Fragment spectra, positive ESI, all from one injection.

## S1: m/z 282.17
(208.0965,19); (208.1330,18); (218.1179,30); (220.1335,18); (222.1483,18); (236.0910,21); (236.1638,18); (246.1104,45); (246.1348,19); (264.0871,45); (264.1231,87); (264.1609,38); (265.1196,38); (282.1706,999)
No confident match or formula. RT = 2.6 min

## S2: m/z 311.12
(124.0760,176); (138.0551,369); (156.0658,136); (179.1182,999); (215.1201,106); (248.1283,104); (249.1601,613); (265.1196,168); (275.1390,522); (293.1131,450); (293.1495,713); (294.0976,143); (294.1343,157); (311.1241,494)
Fragments with one fitting formula: 156.0658 C7H10NO3+, 138.0551 C7H8NO2+, 124.0760 C7H10NO+. RT = 2.7 min

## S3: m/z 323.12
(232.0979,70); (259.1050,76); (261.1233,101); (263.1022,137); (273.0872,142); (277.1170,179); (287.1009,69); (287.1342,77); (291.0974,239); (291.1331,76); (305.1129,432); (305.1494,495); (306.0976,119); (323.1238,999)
Unassigned. RT = 2.5 min

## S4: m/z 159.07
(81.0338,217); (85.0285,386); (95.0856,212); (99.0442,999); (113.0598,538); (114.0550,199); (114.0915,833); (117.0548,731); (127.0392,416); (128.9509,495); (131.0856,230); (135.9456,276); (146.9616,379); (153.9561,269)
Reads as inorganic or metal-containing ion. A better scan would help confirm this. RT = 2.4 min

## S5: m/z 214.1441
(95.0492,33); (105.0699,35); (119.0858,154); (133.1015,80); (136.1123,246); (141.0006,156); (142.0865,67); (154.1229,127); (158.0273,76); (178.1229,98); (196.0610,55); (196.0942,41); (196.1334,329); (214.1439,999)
Fragments with one fitting formula: 154.1229 C9H16NO+, 142.0865 C7H12NO2+, 136.1123 C9H14N+, 95.0492 C6H7O+. RT = 2.3 min

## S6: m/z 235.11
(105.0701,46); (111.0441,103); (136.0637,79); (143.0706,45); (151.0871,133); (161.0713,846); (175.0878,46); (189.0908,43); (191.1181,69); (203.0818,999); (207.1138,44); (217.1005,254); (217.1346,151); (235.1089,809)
Fragments with one fitting formula: 151.0871 C8H11N2O+. RT = 2.4 min

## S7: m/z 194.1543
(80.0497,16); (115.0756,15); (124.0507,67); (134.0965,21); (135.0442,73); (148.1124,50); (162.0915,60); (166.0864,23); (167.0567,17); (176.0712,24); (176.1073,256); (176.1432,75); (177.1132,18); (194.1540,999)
Fragments with one fitting formula: 148.1124 C10H14N+, 134.0965 C9H12N+, 80.0497 C5H6N+. RT = 2.4 min

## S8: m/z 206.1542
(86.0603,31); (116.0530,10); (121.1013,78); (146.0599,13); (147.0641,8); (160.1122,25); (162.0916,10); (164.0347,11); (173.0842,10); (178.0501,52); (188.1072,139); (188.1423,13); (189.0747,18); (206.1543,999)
Fragments with one fitting formula: 160.1122 C11H14N+, 121.1013 C9H13+, 86.0603 C4H8NO+. RT = 2.6 min

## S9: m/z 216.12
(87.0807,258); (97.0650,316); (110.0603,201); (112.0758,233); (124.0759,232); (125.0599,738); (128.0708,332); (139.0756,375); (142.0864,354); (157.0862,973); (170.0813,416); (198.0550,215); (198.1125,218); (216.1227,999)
Fragments with one fitting formula: 170.0813 C8H12NO3+, 142.0864 C7H12NO2+, 87.0807 C5H11O+. RT = 2.7 min

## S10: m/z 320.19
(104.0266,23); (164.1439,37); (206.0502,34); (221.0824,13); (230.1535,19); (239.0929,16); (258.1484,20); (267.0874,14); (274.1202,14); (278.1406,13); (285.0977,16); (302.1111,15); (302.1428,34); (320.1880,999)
Fragments with one fitting formula: 164.1439 C11H18N+. RT = 2.3 min

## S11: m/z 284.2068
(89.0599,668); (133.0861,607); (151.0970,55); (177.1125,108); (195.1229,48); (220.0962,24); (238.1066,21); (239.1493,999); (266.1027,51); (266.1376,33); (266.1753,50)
No confident match or formula. RT = 2.4 min

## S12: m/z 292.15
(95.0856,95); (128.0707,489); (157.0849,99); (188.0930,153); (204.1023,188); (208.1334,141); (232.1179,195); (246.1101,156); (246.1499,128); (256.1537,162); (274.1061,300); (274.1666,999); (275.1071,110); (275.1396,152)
Fragments with one fitting formula: 128.0707 C6H10NO2+, 95.0856 C7H11+. RT = 2.6 min

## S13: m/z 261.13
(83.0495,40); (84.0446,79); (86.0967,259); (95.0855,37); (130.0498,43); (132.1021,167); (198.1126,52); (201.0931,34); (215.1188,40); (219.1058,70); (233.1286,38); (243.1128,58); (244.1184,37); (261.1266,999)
Fragments with one fitting formula: 95.0855 C7H11+, 83.0495 C5H7O+. RT = 2.5 min

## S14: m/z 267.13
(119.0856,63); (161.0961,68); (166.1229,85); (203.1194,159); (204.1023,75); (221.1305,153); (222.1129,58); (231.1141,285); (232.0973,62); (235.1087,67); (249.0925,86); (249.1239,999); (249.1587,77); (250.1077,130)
Probably not a sample metabolite as such: calcium adduct ion, CaC10H27O3S+. RT = 2.5 min

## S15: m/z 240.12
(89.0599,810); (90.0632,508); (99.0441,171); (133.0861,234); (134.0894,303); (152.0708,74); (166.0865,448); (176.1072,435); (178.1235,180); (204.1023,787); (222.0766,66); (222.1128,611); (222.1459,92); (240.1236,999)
Fragments with one fitting formula: 133.0861 C6H13O3+, 99.0441 C5H7O2+, 89.0599 C4H9O2+. RT = 2.4 min

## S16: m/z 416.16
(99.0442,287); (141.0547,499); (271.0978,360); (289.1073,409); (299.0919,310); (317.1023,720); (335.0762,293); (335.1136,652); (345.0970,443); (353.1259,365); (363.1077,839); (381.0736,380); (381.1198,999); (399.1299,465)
Fragments with one fitting formula: 141.0547 C7H9O3+, 99.0442 C5H7O2+. RT = 2.4 min

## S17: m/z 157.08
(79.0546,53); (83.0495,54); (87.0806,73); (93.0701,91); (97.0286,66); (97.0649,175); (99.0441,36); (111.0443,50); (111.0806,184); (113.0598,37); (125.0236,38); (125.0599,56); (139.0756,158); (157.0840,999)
Fragments with one fitting formula: 93.0701 C7H9+, 79.0546 C6H7+. RT = 2.6 min

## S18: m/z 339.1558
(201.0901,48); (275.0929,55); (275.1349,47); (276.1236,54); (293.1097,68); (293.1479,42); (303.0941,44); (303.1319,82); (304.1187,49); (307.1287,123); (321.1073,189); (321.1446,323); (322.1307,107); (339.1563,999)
No annotation. RT = 2.6 min

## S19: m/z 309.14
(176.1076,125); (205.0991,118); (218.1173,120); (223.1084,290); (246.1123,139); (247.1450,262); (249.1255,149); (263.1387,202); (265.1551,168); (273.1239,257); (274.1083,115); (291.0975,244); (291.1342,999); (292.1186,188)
Reads as metal adduct ion. RT = 2.6 min

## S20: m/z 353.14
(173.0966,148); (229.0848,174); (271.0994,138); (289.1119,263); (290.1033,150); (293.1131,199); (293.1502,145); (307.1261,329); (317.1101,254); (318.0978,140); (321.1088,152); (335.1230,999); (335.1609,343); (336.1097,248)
Reads as metal adduct ion. RT = 2.6 min

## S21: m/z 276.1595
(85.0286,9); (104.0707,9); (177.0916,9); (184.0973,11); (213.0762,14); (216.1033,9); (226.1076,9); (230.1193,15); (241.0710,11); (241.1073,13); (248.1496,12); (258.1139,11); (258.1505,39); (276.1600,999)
Fragments with one fitting formula: 104.0707 C4H10NO2+, 85.0286 C4H5O2+. RT = 2.6 min

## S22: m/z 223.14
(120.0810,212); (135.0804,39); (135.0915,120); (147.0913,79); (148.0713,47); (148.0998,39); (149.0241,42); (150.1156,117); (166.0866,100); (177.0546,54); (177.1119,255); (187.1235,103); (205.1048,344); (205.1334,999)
Unknown. RT = 2.5 min

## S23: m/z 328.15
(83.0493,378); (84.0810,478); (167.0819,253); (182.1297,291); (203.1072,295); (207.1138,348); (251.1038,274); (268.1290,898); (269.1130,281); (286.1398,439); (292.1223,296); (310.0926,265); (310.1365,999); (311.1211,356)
Fragments with one fitting formula: 167.0819 C8H11N2O2+, 84.0810 C5H10N+, 83.0493 C5H7O+. RT = 2.5 min

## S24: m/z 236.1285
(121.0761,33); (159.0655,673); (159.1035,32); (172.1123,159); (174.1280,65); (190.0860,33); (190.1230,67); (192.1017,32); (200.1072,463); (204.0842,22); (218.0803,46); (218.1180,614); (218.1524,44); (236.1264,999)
Fragments with one fitting formula: 174.1280 C12H16N+, 172.1123 C12H14N+. RT = 2.4 min

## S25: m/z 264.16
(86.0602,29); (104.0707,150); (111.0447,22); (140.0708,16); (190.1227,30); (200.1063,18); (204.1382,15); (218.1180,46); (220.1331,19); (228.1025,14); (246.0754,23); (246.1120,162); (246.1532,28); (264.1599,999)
Fragments with one fitting formula: 140.0708 C7H10NO2+, 111.0447 C6H7O2+, 104.0707 C4H10NO2+, 86.0602 C4H8NO+. RT = 2.4 min

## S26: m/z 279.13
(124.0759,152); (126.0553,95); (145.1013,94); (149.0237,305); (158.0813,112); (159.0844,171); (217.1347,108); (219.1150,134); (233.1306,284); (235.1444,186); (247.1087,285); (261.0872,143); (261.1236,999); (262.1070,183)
Fragments with one fitting formula: 158.0813 C7H12NO3+, 126.0553 C6H8NO2+, 124.0759 C7H10NO+. RT = 2.4 min

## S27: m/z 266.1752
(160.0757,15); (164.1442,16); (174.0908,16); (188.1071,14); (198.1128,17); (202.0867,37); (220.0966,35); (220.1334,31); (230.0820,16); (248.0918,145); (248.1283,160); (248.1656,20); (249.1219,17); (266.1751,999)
Fragments with one fitting formula: 164.1442 C11H18N+. RT = 2.5 min

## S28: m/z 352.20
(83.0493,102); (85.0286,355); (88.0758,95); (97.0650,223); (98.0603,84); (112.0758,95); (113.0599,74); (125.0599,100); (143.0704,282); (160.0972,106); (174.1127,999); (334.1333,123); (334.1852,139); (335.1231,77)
Fragments with one fitting formula: 174.1127 C8H16NO3+, 160.0972 C7H14NO3+, 143.0704 C7H11O3+, 125.0599 C7H9O2+, 113.0599 C6H9O2+, 112.0758 C6H10NO+, 98.0603 C5H8NO+, 97.0650 C6H9O+, 88.0758 C4H10NO+, 85.0286 C4H5O2+, 83.0493 C5H7O+. RT = 2.3 min

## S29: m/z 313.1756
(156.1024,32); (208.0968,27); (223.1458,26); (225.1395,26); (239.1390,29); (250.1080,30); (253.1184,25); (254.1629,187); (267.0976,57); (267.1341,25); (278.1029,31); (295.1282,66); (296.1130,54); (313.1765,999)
Fragments with one fitting formula: 156.1024 C8H14NO2+. RT = 2.3 min

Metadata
Source given for the study: environmental samples
Instrument: Q Exactive
Setting: coral reef, Moorea
Material: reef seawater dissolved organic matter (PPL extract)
Extract: solid-phase extraction (PPL)
Project: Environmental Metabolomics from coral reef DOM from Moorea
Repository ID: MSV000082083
